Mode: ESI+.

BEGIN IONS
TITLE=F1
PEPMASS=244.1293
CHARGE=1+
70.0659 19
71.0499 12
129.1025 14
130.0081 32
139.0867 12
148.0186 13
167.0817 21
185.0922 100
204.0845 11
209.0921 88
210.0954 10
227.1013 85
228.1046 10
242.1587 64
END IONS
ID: Tentative composition C10H18N3O4+. (p = 0.78). RT = 10.5 min.
Peak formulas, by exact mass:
  70.0659 = C4H8N+
  71.0499 = C4H7O+
  129.1025 = C6H13N2O+
  139.0867 = C7H11N2O+
  167.0817 = C8H11N2O2+ (loss of C2H7NO2)
  185.0922 = C8H13N2O3+ (loss of C2H5NO)
  209.0921 = C10H13N2O3+ (loss of H2O + NH3)

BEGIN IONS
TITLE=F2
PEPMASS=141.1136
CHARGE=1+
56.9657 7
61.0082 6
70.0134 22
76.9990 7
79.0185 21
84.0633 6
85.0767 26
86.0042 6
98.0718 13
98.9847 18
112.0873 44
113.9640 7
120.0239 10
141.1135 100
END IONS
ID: C6H13N4+; most likely C6H12N4 as [M+H]+. No structure assigned. RT = 10.7 min

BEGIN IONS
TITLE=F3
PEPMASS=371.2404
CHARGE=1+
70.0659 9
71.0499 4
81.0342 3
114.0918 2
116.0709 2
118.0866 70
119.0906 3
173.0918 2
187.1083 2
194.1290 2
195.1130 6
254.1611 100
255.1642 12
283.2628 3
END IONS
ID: Low-mass fragments fit 118.0866 C5H12NO2+. RT = 10.5 min

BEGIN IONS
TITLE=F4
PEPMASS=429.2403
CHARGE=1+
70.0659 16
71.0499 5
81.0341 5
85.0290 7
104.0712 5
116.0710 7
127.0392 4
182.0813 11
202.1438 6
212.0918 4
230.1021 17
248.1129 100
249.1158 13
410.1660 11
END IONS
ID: Low-mass fragments fit 116.0710 C5H10NO2+, 85.0290 C4H5O2+. RT = 10.5 min

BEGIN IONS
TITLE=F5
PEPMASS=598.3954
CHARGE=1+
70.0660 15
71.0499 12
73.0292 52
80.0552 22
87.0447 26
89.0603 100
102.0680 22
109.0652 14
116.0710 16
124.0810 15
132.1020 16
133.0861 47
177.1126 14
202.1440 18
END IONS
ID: Low-mass fragments fit 133.0861 C6H13O3+, 132.1020 C6H14NO2+, 116.0710 C5H10NO2+, 109.0652 C7H9O+, 89.0603 C4H9O2+, 87.0447 C4H7O2+. Commonly read as 133.0861 (polyethylene glycol unit), 89.0603 (polyethylene glycol unit), though other structures fit. RT = 10.7 min

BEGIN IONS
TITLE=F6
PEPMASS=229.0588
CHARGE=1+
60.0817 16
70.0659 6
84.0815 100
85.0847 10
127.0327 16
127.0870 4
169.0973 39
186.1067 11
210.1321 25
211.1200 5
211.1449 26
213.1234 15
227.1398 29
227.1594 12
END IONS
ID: Tentative composition C7H14KN2O4+. Another ion of the same compound would help confirm this. RT = 10.6 min

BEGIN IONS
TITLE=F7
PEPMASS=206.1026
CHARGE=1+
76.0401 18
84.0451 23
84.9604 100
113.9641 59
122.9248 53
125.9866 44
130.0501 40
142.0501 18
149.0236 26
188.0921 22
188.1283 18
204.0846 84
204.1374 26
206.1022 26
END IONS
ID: Losses from the precursor: H2O to 188.0921. Low-mass fragments fit 130.0501 C5H8NO3+. RT = 10.4 min

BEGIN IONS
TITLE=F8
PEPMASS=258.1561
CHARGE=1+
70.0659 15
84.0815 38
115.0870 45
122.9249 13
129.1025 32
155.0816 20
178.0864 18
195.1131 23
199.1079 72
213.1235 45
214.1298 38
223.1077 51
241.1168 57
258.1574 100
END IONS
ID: Tentative composition C10H20N5O3+. The call may need more than this one scan. (p = 0.73). RT = 10.6 min.
Peak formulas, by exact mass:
  70.0659 = C4H8N+
  84.0815 = C5H10N+
  115.0870 = C5H11N2O+
  129.1025 = C6H13N2O+
  155.0816 = C7H11N2O2+
  199.1079 = C9H15N2O3+ (loss of CH5N3)
  214.1298 = C8H16N5O2+ (loss of C2H4O)
  258.1574 = C10H20N5O3+ (precursor)

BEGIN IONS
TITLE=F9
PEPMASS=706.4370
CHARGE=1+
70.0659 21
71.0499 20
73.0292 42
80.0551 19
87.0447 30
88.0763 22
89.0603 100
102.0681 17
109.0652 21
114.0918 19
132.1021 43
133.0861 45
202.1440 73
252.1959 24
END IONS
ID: Ranked ion formulas (unconfirmed): C35H64NO13+ 0.58. Under C35H64NO13+: peaks explained: 252.1959 C15H26NO2+, 202.1440 C10H20NO3+, 133.0861 C6H13O3+, 109.0652 C7H9O+, 89.0603 C4H9O2+, 87.0447 C4H7O2+, 73.0292 C3H5O2+, 71.0499 C4H7O+. RT = 10.6 min

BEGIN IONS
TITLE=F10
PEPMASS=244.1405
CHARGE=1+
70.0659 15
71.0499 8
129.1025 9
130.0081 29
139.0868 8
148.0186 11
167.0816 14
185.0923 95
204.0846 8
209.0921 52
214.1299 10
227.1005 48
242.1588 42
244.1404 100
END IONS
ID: Losses from the precursor: CH2O to 214.1299. Low-mass fragments fit 167.0816 C8H11N2O2+, 139.0868 C7H11N2O+, 129.1025 C6H13N2O+. RT = 10.6 min

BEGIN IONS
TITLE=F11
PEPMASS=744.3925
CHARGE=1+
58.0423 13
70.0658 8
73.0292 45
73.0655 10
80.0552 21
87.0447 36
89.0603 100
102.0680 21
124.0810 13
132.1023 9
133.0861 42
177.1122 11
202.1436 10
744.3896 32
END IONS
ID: Low-mass fragments fit 133.0861 C6H13O3+, 132.1023 C6H14NO2+, 89.0603 C4H9O2+, 87.0447 C4H7O2+. Commonly read as 133.0861 (polyethylene glycol unit), 89.0603 (polyethylene glycol unit), though other structures fit. RT = 10.7 min

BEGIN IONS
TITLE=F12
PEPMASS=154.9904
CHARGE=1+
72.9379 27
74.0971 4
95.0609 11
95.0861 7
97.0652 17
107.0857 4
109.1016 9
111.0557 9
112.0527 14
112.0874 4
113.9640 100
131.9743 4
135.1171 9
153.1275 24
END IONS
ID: Probably not a sample metabolite as such: iron adduct ion, FeC4H7N2O+. (p = 0.95). RT = 10.6 min

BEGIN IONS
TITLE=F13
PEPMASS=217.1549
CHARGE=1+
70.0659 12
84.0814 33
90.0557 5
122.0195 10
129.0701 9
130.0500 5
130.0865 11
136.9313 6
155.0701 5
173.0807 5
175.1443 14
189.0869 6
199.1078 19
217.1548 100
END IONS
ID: C10H21N2O3+; most likely C10H20N2O3 as [M+H]+. No structure assigned. (p = 0.77). RT = 10.5 min.
Peak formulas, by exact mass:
  70.0659 = C4H8N+
  84.0814 = C5H10N+
  90.0557 = C3H8NO2+
  130.0500 = C5H8NO3+ (loss of C5H13N)
  130.0865 = C6H12NO2+ (loss of C4H9NO)
  175.1443 = C8H19N2O2+ (loss of C2H2O)
  217.1548 = C10H21N2O3+ (precursor)

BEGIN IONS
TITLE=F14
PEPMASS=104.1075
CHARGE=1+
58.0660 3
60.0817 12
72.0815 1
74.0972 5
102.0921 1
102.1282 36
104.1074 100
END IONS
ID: Losses from the precursor: CH2O to 74.0972. RT = 10.5 min

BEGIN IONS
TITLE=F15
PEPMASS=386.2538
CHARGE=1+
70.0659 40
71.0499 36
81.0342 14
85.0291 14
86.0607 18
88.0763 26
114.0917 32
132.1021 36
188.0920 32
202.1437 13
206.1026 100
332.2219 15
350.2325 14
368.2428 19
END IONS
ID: C20H36NO6+; most likely C20H35NO6 as [M+H]+. No structure assigned. (p = 0.75). RT = 10.7 min.
Peak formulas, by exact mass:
  70.0659 = C4H8N+
  71.0499 = C4H7O+
  81.0342 = C5H5O+
  85.0291 = C4H5O2+
  86.0607 = C4H8NO+
  88.0763 = C4H10NO+
  114.0917 = C6H12NO+
  132.1021 = C6H14NO2+
  188.0920 = C8H14NO4+
  202.1437 = C10H20NO3+
  206.1026 = C8H16NO5+
  350.2325 = C20H32NO4+ (loss of 2 H2O)

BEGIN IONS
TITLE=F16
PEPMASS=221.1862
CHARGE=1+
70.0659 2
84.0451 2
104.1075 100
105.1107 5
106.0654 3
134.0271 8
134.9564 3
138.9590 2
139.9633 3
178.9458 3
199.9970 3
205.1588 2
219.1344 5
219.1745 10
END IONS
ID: Ranked ion formulas (unconfirmed): C10H25N2O3+ 0.12. Low-mass fragments fit 104.1075 C5H14NO+. Commonly read as 104.1075 (choline), though other structures fit. RT = 10.7 min

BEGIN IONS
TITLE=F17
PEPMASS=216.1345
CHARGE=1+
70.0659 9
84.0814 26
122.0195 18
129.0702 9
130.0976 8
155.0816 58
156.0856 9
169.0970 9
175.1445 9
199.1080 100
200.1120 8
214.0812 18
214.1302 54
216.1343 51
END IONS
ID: Tentative composition C9H18N3O3+. This scan alone may not settle the call. (p = 0.84). RT = 10.7 min.
Peak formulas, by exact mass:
  70.0659 = C4H8N+
  84.0814 = C5H10N+
  130.0976 = C5H12N3O+ (loss of C4H6O2)
  155.0816 = C7H11N2O2+ (loss of C2H7NO)
  169.0970 = C8H13N2O2+ (loss of CH5NO)
  199.1080 = C9H15N2O3+ (loss of NH3)

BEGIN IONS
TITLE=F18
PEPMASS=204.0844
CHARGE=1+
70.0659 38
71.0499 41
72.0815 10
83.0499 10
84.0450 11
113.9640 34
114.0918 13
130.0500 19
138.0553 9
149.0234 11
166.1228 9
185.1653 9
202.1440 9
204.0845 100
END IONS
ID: Tentatively Glucamine, NCC(O)C(O)C(O)C(O)CO (C6H15NO5, [M+Na]+). Another ion of the same compound would help confirm this. (p = 0.53). RT = 10.5 min.
Peak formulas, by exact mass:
  70.0659 = C4H8N+
  71.0499 = C4H7O+
  72.0815 = C4H10N+
  83.0499 = C5H7O+
  84.0450 = C4H6NO+
  130.0500 = C5H8NO3+ (loss of CH7NaO2)
  204.0845 = C6H15NNaO5+ (precursor)

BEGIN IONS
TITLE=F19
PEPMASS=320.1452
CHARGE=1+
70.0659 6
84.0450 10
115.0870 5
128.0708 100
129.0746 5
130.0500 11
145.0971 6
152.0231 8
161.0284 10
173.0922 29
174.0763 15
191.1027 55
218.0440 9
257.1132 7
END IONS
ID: [M+H]+ of C12H21N3O7; a weak lead is gamma-glutamyl-meso-diaminopimelic acid, NC(CCCC(NC(=O)CCC(N)C(=O)O)C(=O)O)C(=O)O or something close to it. (p = 0.51). RT = 10.5 min.
Chance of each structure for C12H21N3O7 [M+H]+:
  gamma-glutamyl-meso-diaminopimelic acid, NC(CCCC(NC(=O)CCC(N)C(=O)O)C(=O)O)C(=O)O: 0.26
  none of these: 0.74
Peak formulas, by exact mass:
  70.0659 = C4H8N+
  84.0450 = C4H6NO+
  115.0870 = C5H11N2O+
  128.0708 = C6H10NO2+
  130.0500 = C5H8NO3+
  145.0971 = C6H13N2O2+
  173.0922 = C7H13N2O3+
  174.0763 = C7H12NO4+
  191.1027 = C7H15N2O4+
  257.1132 = C11H17N2O5+ (loss of CH5NO2)

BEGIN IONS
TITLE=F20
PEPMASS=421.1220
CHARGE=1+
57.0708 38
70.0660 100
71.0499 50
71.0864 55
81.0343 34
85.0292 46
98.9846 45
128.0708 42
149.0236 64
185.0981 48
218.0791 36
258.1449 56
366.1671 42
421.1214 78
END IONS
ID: Low-mass fragments fit 128.0708 C6H10NO2+. RT = 10.7 min

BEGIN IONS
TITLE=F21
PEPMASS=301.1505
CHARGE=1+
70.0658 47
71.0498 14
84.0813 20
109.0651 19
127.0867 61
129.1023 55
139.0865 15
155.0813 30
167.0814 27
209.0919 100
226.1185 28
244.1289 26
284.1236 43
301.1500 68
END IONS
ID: C12H21N4O5+; most likely C12H20N4O5 as [M+H]+. No structure assigned. (p = 0.86). RT = 10.5 min.
Peak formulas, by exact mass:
  70.0658 = C4H8N+
  71.0498 = C4H7O+
  84.0813 = C5H10N+
  109.0651 = C7H9O+
  127.0867 = C6H11N2O+
  129.1023 = C6H13N2O+
  139.0865 = C7H11N2O+
  155.0813 = C7H11N2O2+
  167.0814 = C8H11N2O2+
  209.0919 = C10H13N2O3+ (loss of C2H8N2O2)
  226.1185 = C10H16N3O3+ (loss of C2H5NO2)
  244.1289 = C10H18N3O4+ (loss of C2H3NO)
  301.1500 = C12H21N4O5+ (precursor)

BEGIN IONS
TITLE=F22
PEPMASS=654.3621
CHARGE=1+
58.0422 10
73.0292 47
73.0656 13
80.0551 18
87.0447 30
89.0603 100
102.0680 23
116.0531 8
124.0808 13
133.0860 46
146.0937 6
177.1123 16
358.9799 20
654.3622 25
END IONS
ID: Low-mass fragments fit 133.0860 C6H13O3+, 89.0603 C4H9O2+, 87.0447 C4H7O2+. Commonly read as 133.0860 (polyethylene glycol unit), 89.0603 (polyethylene glycol unit), though other structures fit. RT = 10.4 min

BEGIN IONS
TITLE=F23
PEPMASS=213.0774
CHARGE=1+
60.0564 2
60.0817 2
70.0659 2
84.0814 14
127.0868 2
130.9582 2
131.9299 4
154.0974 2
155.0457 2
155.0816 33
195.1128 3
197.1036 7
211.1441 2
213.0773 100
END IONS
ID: Low-mass fragments fit 127.0868 C6H11N2O+. RT = 10.6 min

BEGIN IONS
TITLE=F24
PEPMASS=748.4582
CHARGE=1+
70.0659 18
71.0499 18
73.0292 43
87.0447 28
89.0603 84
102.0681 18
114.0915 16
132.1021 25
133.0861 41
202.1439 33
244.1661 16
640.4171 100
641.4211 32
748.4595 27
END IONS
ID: Low-mass fragments fit 133.0861 C6H13O3+, 132.1021 C6H14NO2+, 114.0915 C6H12NO+, 89.0603 C4H9O2+, 87.0447 C4H7O2+. Commonly read as 133.0861 (polyethylene glycol unit), 89.0603 (polyethylene glycol unit), though other structures fit. RT = 10.6 min

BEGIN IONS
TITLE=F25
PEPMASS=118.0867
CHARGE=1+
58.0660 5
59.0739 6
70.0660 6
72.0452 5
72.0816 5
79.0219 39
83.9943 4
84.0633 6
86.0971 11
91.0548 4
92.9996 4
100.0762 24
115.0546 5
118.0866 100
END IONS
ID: Tentative composition C5H12NO2+. RT = 10.7 min

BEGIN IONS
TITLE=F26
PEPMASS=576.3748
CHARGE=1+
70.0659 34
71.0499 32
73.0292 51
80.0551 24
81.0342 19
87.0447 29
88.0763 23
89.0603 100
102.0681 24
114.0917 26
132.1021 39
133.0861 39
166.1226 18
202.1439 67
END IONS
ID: Low-mass fragments fit 166.1226 C10H16NO+, 133.0861 C6H13O3+, 132.1021 C6H14NO2+, 114.0917 C6H12NO+, 89.0603 C4H9O2+, 88.0763 C4H10NO+, 87.0447 C4H7O2+, 81.0342 C5H5O+. Commonly read as 133.0861 (polyethylene glycol unit), 89.0603 (polyethylene glycol unit), though other structures fit. RT = 10.6 min

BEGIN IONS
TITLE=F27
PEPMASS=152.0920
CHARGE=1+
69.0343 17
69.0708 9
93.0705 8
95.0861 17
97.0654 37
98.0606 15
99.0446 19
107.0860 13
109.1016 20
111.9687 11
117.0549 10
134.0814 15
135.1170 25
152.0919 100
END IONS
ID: Losses from the precursor: H2O to 134.0814, H2O + NH3 to 117.0549, 3 H2O to 98.0606. Low-mass fragments fit 134.0814 C5H12NO3+. RT = 10.6 min

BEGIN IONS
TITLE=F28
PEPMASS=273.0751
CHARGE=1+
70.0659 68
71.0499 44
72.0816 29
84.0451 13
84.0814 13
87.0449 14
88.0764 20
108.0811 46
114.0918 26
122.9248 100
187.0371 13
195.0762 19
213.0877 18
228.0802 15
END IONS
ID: Low-mass fragments fit 114.0918 C6H12NO+, 108.0811 C7H10N+, 88.0764 C4H10NO+, 84.0814 C5H10N+. RT = 10.5 min

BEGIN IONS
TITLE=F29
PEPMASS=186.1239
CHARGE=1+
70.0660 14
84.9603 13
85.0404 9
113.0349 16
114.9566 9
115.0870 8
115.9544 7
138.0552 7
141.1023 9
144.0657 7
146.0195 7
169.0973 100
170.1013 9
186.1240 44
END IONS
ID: Tentative composition C8H16N3O2+. (p = 0.78). RT = 10.7 min.
Peak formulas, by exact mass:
  70.0660 = C4H8N+
  85.0404 = C3H5N2O+
  113.0349 = C4H5N2O2+ (loss of C4H11N)
  115.0870 = C5H11N2O+ (loss of C3H5NO)
  141.1023 = C7H13N2O+ (loss of CH3NO)
  169.0973 = C8H13N2O2+ (loss of NH3)
  186.1240 = C8H16N3O2+ (precursor)

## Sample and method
Organism or sample type: Streptomyces nojiriensis
MS platform: Q Exactive HF
Material: culture extract
Genotype: wild type
Genome: CP071139
Strain: JCM 3382
Study: LC-MS/MS analaysis of Streptomyces nojiriensis JCM 3382 for secondary metabolite screening
